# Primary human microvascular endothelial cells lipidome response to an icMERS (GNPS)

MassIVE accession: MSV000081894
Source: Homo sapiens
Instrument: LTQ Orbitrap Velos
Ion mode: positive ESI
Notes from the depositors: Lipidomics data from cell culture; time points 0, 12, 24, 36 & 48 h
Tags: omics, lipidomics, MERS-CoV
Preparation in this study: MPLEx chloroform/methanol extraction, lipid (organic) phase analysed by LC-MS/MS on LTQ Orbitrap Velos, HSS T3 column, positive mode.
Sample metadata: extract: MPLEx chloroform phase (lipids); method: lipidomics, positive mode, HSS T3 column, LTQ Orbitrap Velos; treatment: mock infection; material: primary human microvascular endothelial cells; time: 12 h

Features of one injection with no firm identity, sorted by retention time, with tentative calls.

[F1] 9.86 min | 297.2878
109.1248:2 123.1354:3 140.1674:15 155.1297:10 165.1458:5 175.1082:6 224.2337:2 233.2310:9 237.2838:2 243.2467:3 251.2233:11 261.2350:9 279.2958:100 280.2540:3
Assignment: Best ion formula, uncertain: C18H37N2O+. A better scan would help confirm this. Much of the strong signal is not assigned to this ion.

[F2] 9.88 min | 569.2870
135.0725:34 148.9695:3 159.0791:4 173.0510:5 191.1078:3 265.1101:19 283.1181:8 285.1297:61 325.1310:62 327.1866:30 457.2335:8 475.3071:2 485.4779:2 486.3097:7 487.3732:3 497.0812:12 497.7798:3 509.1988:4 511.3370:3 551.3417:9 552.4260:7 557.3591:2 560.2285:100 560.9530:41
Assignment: Best ion formula, uncertain: C36H41O6+. A better scan would help confirm this. Much of the strong signal is not assigned to this ion.

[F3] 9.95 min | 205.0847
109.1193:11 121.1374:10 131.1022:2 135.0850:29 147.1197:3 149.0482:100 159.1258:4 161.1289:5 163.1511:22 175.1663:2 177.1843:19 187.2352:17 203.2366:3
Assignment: The ion is C12H13O3+. A better scan would help confirm this. Much of the strong signal is not assigned to this ion.

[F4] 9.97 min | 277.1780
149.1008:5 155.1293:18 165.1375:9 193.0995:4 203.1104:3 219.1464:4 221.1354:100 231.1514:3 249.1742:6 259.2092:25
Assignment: Best ion formula, uncertain: C17H25O3+. A better scan would help confirm this. Much of the strong signal is not assigned to this ion.

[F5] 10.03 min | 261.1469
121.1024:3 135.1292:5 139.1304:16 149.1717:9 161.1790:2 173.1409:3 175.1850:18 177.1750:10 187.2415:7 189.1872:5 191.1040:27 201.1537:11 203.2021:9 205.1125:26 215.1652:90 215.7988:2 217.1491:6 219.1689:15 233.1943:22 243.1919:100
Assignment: The ion is C16H21O3+. A better scan would help confirm this. Much of the strong signal is not assigned to this ion.

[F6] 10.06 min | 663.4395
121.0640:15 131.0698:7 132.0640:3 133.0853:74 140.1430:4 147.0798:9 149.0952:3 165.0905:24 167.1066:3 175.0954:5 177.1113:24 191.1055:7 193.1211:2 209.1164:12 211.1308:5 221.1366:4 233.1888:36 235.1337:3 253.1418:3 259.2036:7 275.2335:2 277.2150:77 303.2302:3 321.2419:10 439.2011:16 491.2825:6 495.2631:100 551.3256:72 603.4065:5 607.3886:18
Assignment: Small ions: 165.0905 C10H13O2+, 133.0853 C6H13O3+, 131.0698 C6H11O3+, 121.0640 C8H9O+. Possible markers: 133.0853 (polyethylene glycol unit). Formula: undetermined. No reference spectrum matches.

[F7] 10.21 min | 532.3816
121.0642:33[C8H9O+] 131.0698:4 133.0853:100 147.0798:12[C10H11O+] 149.0954:3 163.1109:2 165.0903:52[C10H13O2+] 167.1060:2 177.1114:30 191.1060:6[C12H15O2+] 209.1163:26[C12H17O3+] 211.1321:3 221.1375:5 233.1889:43[C16H25O+] 259.2045:6[C18H27O+] 271.1529:3 277.2151:92[C18H29O2+] 315.1790:7[C16H27O6+] 321.2413:13 359.2049:7[C18H31O7+] 403.2309:35[C20H35O8+] 515.3560:15[C28H51O8+ (NH3 lost)]
Assignment: Likely CC(C)(C)CC(C)(C)c1ccc(OCCOCCOCCOCCOCCOCCOCCO)cc1 (C28H50O8, [M+NH4]+). Confidence 0.74.
Chance of each structure for C28H50O8 [M+NH4]+: 74% CC(C)(C)CC(C)(C)c1ccc(OCCOCCOCCOCCOCCOCCOCCO)cc1 | 26% other

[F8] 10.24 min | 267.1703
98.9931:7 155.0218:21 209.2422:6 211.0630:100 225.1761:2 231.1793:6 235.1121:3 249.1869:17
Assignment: The ion is C12H28O4P+. A better scan would help confirm this. Much of the strong signal is not assigned to this ion.

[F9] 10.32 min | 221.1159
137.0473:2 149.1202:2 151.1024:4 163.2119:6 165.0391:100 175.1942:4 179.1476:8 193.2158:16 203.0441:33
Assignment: The ion is C13H17O3+. A better scan would help confirm this. Much of the strong signal is not assigned to this ion.

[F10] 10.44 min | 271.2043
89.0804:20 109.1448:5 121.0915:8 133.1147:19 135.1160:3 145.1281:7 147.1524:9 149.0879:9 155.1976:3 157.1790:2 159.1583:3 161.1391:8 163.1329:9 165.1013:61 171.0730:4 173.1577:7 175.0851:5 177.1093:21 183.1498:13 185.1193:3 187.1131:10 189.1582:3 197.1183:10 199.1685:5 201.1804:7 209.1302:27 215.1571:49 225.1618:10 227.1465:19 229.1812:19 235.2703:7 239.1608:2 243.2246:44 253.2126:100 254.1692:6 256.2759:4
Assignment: Formula: undetermined. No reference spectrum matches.

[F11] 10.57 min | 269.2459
91.0537:10[C7H7+] 95.0849:42[C7H11+] 97.1005:19[C7H13+] 107.0848:17[C8H11+] 109.1006:100[C8H13+] 111.1163:31[C8H15+] 119.0851:12[C9H11+] 121.1005:28[C9H13+] 123.1163:97[C9H15+] 127.1111:31[C8H15O+] 135.1163:29[C10H15+] 137.1319:53[C10H17+] 147.0799:21 149.0592:16 149.1317:44 151.1474:32[C11H19+] 161.0946:9 163.1474:46 165.1634:19[C12H21+] 167.1421:9[C11H19O+] 177.1629:20 185.0956:9 191.1062:9 191.1786:51[C14H23+ (C3H10O2 lost)] 193.1944:15[C14H25+ (C3H8O2 lost)] 209.1309:10 209.1525:13 211.1466:8 213.1265:25 223.2046:20[C15H27O+ (C2H6O lost)] 227.1418:15 233.1512:8 233.2253:32[C17H29+ (2 H2O lost)] 241.1944:9 251.1985:29 269.2434:45[C17H33O2+ (precursor)]
Assignment: Likely formula C17H32O2 ([M+H]+, ion C17H33O2+). Confidence 0.84.

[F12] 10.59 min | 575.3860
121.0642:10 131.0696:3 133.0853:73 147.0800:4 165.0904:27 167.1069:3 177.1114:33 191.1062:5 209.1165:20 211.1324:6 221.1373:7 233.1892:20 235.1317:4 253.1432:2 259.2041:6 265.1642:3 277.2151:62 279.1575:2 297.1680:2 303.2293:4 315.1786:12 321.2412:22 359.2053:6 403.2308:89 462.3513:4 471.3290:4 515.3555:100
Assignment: Small ions: 133.0853 C6H13O3+, 121.0642 C8H9O+. Possible markers: 133.0853 (polyethylene glycol unit). Formula: undetermined. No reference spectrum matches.

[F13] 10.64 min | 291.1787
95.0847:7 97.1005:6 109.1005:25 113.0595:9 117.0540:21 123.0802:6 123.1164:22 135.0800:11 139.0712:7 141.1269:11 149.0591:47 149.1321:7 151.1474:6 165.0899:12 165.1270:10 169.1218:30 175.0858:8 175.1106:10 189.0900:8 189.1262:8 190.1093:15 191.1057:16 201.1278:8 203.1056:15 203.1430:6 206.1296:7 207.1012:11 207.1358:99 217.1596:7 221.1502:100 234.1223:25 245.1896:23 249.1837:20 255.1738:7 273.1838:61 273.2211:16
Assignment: Small ions: 169.1218 C10H17O2+, 165.1270 C11H17O+, 151.1474 C11H19+, 149.1321 C11H17+, 141.1269 C9H17O+, 135.0800 C9H11O+, 123.1164 C9H15+, 123.0802 C8H11O+, 117.0540 C5H9O3+, 113.0595 C6H9O2+, 109.1005 C8H13+, 97.1005 C7H13+, 95.0847 C7H11+. Formula: undetermined. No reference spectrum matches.

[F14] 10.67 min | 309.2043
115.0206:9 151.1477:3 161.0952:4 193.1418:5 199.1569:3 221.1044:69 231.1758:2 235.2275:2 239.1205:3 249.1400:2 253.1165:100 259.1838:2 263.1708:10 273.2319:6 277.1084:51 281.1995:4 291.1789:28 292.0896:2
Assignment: The ion is C18H29O4+. A better scan would help confirm this. Much of the strong signal is not assigned to this ion.

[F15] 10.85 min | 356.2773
98.1018:3 101.0688:2 121.0641:55[C8H9O+] 133.0853:21 137.0955:3 139.0740:7[C8H11O2+] 147.0798:4 149.0587:13[C9H9O2+] 150.0622:6 154.1509:2 155.1423:6[C10H19O+] 165.0902:72[C10H13O2+] 177.0905:4[C11H13O2+] 180.9112:2 191.1061:3 205.9740:2 205.9867:2 209.1149:4 221.9087:2 227.1266:100[C12H19O4+] 231.0772:3 233.1158:6 234.1198:12 300.1659:4 320.2534:13 334.1834:3 338.3032:7
Assignment: [M+NH4]+ of C20H34O4; best candidate, uncertain: CC(C)(C)CC(C)(C)c1ccc(OCCOCCOCCO)cc1. Confidence 0.50.
Chance of each structure for C20H34O4 [M+NH4]+: 50% CC(C)(C)CC(C)(C)c1ccc(OCCOCCOCCO)cc1 | 6% CCCCCC(C)(C)c1ccc(OCCOCCOCCO)cc1 | 44% other

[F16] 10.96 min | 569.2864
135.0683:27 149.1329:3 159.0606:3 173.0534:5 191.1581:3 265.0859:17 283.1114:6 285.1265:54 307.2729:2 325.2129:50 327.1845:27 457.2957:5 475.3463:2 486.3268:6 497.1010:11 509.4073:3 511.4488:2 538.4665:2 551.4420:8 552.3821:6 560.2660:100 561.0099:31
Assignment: Best ion formula, uncertain: C36H41O6+. A better scan would help confirm this. Much of the strong signal is not assigned to this ion.
